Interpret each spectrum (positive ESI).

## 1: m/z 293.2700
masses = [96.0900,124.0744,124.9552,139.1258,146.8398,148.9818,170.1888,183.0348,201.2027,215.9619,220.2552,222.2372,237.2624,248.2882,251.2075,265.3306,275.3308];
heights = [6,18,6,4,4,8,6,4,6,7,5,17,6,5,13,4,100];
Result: The ion is C17H33N4+. This scan alone may not settle the call. Much of the strong signal is not assigned to this ion. RT 4938 s.

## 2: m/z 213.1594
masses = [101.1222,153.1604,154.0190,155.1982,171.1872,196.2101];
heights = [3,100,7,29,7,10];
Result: The ion is C11H21N2O2+. This scan alone may not settle the call. RT 4939 s.

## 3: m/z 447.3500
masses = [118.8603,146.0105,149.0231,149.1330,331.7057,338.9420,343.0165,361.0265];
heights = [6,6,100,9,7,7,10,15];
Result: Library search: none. Candidate ion formulas, none certain: C25H51O4S+ (43% of fragment height). Fragments with one fitting formula: 149.1330 C11H17+. RT 4941 s.

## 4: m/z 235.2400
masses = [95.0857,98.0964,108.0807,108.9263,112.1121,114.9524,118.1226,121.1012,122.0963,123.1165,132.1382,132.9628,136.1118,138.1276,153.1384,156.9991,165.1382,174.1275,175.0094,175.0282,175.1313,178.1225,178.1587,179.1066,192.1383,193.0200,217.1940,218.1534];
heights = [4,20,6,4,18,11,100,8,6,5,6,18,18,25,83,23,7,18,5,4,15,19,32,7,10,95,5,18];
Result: Possibly a dimer of the ion at 118.1226. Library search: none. Formula: undetermined. RT 4945 s.

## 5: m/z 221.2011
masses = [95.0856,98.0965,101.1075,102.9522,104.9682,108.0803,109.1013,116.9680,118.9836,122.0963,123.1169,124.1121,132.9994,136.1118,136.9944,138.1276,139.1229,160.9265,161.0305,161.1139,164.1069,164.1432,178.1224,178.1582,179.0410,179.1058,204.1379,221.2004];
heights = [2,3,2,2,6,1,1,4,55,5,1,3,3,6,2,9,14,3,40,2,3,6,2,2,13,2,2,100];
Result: Best ion formula, uncertain: C14H25N2+. This ion alone may not settle the call. RT 4946 s.

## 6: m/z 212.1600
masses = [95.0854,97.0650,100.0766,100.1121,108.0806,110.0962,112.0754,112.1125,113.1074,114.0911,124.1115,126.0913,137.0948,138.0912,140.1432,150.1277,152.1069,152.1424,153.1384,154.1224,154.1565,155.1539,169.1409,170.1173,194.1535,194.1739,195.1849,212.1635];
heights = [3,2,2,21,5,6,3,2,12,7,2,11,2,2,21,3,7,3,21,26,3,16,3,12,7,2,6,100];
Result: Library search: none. Formula: undetermined. RT 4949 s.

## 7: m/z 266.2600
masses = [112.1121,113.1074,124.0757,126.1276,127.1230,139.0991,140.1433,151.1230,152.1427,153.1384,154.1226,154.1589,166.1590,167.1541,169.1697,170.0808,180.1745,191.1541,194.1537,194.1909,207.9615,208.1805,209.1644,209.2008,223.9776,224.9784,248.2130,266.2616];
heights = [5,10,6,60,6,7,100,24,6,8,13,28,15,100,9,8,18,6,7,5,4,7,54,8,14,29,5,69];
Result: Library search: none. Formula: undetermined. Fragments with one fitting formula: 169.1697 C10H21N2+, 167.1541 C10H19N2+, 166.1590 C11H20N+, 154.1589 C10H20N+, 153.1384 C9H17N2+, 152.1427 C10H18N+, 151.1230 C9H15N2+, 140.1433 C9H18N+, 127.1230 C7H15N2+, 126.1276 C8H16N+, 113.1074 C6H13N2+. RT 4949 s.

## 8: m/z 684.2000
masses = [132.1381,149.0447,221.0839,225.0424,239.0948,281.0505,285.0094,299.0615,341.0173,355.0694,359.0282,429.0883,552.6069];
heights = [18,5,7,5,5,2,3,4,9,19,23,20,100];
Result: Likely siloxane background ion. (p = 0.95). RT 4952 s.

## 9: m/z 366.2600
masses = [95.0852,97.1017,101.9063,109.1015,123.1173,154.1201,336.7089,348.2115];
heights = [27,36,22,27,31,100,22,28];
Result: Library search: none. Formula: undetermined. Fragments with one fitting formula: 123.1173 C9H15+, 109.1015 C8H13+, 97.1017 C7H13+, 95.0852 C7H11+. RT 4961 s.

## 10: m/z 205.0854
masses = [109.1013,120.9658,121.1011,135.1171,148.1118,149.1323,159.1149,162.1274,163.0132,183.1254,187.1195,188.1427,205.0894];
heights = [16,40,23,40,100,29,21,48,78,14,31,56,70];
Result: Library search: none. Formula: undetermined. Fragments with one fitting formula: 121.1011 C9H13+, 109.1013 C8H13+. RT 4969 s.

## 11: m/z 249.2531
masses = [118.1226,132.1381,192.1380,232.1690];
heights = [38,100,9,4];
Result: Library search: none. Formula: undetermined. Fragments with one fitting formula: 132.1381 C7H18NO+, 118.1226 C6H16NO+. RT 4970 s.

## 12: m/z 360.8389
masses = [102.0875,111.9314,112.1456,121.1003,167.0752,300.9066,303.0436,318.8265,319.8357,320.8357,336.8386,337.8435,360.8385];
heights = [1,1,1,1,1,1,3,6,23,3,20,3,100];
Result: Likely inorganic or metal-containing ion. (p = 0.80). RT 4980 s.

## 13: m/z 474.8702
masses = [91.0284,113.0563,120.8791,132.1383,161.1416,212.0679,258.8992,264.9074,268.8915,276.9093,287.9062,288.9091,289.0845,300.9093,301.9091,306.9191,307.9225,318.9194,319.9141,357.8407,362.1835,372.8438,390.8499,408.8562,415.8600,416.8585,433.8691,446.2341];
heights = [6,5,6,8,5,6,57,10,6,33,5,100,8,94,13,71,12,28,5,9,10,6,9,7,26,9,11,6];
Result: Likely inorganic or metal-containing ion. (p = 0.80). RT 4981 s.

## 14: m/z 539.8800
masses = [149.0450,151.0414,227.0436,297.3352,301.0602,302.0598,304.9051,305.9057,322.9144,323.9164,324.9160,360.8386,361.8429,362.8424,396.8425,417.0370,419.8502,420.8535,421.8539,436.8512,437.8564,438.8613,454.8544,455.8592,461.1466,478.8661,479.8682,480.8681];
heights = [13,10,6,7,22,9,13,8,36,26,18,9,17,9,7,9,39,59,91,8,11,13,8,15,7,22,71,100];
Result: Likely inorganic or metal-containing ion. (p = 0.80). RT 4982 s.

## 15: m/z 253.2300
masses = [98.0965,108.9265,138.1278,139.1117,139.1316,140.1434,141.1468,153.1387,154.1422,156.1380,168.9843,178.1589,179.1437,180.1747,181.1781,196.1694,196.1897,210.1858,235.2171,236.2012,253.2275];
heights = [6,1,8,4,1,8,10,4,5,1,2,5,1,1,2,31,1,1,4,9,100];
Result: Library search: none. Formula: undetermined. RT 4985 s.

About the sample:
Organism or sample type: Homo sapiens
MS platform: LTQ Orbitrap Velos
Time: 36 h
Material: primary human airway epithelial cells
Method: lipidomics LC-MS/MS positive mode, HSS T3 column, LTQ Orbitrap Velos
Treatment: icMERS-CoV infection
Study: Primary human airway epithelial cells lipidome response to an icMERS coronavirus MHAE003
